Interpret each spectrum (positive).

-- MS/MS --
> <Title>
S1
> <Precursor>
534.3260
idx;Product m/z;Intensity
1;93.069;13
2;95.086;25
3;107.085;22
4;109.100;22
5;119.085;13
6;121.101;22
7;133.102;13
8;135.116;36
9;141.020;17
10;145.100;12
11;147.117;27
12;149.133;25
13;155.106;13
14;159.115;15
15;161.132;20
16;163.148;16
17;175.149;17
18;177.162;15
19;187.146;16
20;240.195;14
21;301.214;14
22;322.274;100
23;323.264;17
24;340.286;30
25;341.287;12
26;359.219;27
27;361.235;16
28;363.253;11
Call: Low-mass fragments fit 163.148 C12H19+, 161.132 C12H17+, 149.133 C11H17+, 145.100 C11H13+, 135.116 C10H15+, 121.101 C9H13+, 119.085 C9H11+, 109.100 C8H13+, 107.085 C8H11+, 93.069 C7H9+. Retention 4.5 min.

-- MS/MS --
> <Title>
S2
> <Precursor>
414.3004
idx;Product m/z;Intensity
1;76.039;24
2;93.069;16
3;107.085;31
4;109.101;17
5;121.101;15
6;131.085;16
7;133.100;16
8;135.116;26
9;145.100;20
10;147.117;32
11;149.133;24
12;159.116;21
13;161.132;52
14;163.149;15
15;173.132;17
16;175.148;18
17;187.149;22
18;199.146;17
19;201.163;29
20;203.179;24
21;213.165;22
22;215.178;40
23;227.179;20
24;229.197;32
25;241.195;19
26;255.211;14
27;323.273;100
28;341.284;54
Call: The ion is C26H40NO3+. Class: Steroids and steroid derivatives. A better scan would help confirm this. Estimated probability 0.98. Retention 5.0 min.
Fragment ions: 76.039 C2H6NO2+; 93.069 C7H9+; 107.085 C8H11+; 109.101 C8H13+; 121.101 C9H13+; 131.085 C10H11+; 133.100 C10H13+; 135.116 C10H15+; 145.100 C11H13+; 147.117 C11H15+; 149.133 C11H17+; 159.116 C12H15+; 161.132 C12H17+; 173.132 C13H17+; 175.148 C13H19+; 201.163 C15H21+; 203.179 C15H23+; 215.178 C16H23+; 227.179 C17H23+; 241.195 C18H25+; 323.273 C24H35+ (C2H5NO3 lost); 341.284 C24H37O+ (C2H3NO2 lost)

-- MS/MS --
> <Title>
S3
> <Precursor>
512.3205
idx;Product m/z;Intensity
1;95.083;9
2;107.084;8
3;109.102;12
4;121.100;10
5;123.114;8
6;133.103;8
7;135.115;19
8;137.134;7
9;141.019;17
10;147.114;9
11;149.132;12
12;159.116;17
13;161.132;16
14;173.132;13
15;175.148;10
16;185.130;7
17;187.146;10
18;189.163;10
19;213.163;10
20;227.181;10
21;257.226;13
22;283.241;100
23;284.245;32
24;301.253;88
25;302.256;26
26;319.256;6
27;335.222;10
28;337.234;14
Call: Ion formula probably C27H46NO8+. This ion alone may not settle the call. Retention 5.2 min.

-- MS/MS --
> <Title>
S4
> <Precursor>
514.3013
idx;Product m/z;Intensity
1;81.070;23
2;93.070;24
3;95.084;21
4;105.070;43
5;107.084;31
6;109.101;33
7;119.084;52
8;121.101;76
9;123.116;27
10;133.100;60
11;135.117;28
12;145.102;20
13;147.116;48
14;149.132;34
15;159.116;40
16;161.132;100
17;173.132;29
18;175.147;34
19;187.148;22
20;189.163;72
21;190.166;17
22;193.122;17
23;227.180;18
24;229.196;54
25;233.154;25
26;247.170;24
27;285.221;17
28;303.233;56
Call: Low-mass fragments fit 173.132 C13H17+, 161.132 C12H17+, 159.116 C12H15+, 149.132 C11H17+, 147.116 C11H15+, 135.117 C10H15+, 133.100 C10H13+, 123.116 C9H15+, 121.101 C9H13+, 119.084 C9H11+, 109.101 C8H13+, 107.084 C8H11+, 105.070 C8H9+, 95.084 C7H11+, 81.070 C6H9+. Retention 5.3 min.

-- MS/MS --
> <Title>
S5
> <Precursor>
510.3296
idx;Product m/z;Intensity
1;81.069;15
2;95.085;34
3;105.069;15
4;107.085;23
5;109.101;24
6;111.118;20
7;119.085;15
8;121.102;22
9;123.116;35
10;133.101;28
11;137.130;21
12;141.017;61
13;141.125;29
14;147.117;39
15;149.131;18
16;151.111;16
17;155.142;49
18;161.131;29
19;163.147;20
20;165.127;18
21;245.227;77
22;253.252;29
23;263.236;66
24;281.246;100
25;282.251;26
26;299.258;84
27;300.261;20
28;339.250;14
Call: Ion C24H48NO10+, likely [M+NH4]+ of C24H44O10; structure open. Estimated probability 0.90. Retention 5.3 min.
Fragment ions: 81.069 C6H9+; 95.085 C7H11+; 105.069 C8H9+; 107.085 C8H11+; 109.101 C8H13+; 119.085 C9H11+; 123.116 C9H15+; 133.101 C10H13+; 141.017 C6H5O4+; 147.117 C11H15+; 149.131 C11H17+; 151.111 C10H15O+; 155.142 C10H19O+; 161.131 C12H17+; 163.147 C12H19+; 165.127 C11H17O+; 253.252 C17H33O+; 263.236 C18H31O+; 281.246 C18H33O2+; 299.258 C18H35O3+

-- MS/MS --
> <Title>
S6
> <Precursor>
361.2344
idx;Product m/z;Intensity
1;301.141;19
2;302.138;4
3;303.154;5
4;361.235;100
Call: Ion formula probably C20H34NaO4+. A better scan would help confirm this. Retention 6.8 min.

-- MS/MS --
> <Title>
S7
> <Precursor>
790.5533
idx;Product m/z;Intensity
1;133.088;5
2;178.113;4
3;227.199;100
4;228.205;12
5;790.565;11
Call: [M+NH4]+ of C38H76O15; probably CCCCCCCCCCCC(=O)OCCOCCOCCOCCOCCOCCOCCOCCOCCOCCOCCOCCOCCO or a near isomer. Class: Fatty Acyls. Estimated probability 0.72. Retention 6.9 min.
Ranked candidates for C38H76O15 [M+NH4]+: CCCCCCCCCCCC(=O)OCCOCCOCCOCCOCCOCCOCCOCCOCCOCCOCCOCCOCCO: 72%; something else: 28%
Fragment ions: 227.199 C14H27O2+

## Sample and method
Organism or sample type: Homo sapiens
MS platform: maXis
Sample metadata: treatment: flash freeze; material: urine
Data set: Urine Storage Study 5.16.22
